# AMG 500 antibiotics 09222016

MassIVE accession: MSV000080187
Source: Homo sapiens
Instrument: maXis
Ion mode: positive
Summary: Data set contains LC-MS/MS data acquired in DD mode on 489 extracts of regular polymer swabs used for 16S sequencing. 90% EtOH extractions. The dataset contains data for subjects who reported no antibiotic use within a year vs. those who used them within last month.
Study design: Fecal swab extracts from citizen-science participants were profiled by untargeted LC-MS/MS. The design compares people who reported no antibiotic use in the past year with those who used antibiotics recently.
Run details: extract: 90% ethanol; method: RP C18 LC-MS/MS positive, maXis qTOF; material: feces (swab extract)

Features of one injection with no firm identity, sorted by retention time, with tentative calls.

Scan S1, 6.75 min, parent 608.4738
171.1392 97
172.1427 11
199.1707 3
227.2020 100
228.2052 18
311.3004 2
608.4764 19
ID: [M+NH4]+ of C32H62O9; a weak lead is CCCCCCCCCCCC(=O)OCCOCCOCCOCCOCCOCCOC(=O)CCCCCCC or something close to it. Likely class: Glycerolipids. Estimated probability 0.64.
Ranked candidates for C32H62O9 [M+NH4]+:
  CCCCCCCCCCCC(=O)OCCOCCOCCOCCOCCOCCOC(=O)CCCCCCC (0.64)
  CCCCCCCCCCCC(=O)OCCOCCOCCOCCOCCOCCOC(=O)C(CC)CCCC (0.04)
  something else (0.32)
Peaks:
  171.1392 C10H19O2+
  227.2020 C14H27O2+
  608.4764 precursor

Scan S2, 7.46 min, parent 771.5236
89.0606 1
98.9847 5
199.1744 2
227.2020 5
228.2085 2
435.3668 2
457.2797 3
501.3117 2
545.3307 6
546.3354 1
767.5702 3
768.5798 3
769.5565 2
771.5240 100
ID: Fragments with one fitting formula: 89.0606 C4H9O2+. Commonly read as 89.0606 (polyethylene glycol unit), though other structures fit.

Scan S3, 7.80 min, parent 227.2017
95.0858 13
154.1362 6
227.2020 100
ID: Best ion formula, uncertain: C14H27O2+. A better scan would help confirm this. Estimated probability 0.85.
Ranked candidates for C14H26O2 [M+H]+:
  9E-Dodecenyl acetate, CCC=CCCCCCCCCOC(C)=O (0.16)
  2-[2-(2-hydroxycyclohexyl)ethyl]cyclohexan-1-ol, OC1CCCCC1CCC1CCCCC1O (0.03)
  4E-Dodecenyl acetate, CCCCCCCC=CCCCOC(C)=O (0.03)
  something else (0.78)
Peaks:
  95.0858 C7H11+ (loss of C7H16O2)
  227.2020 precursor
